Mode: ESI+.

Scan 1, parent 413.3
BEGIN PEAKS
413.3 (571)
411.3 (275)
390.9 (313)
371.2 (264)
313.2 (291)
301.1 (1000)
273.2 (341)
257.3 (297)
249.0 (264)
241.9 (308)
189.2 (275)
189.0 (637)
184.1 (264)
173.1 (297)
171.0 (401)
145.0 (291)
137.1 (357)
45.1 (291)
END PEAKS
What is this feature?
Tentative composition C24H38NaO4+. A better scan would help confirm this. tR 8.9 min.

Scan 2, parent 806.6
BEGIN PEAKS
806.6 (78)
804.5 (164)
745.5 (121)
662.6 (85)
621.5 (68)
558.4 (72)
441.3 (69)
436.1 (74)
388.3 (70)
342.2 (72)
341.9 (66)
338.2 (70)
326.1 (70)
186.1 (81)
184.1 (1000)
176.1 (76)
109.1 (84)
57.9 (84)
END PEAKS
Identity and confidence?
Tentative composition C46H81NO8P+. tR 8.6 min.

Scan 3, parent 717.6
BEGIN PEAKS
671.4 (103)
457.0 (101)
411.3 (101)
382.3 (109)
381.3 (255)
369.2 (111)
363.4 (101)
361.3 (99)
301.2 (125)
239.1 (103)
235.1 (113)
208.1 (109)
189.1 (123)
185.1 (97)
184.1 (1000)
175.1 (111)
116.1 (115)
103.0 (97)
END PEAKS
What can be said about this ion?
Tentative composition C40H82N2O6P+. tR 8.2 min.

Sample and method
Organism: Homo sapiens
MS platform: maXis
Clinical group: cystic fibrosis
Material: sputum
Extract: ethyl acetate then methanol
Dataset: Old Sputum Longitudinal
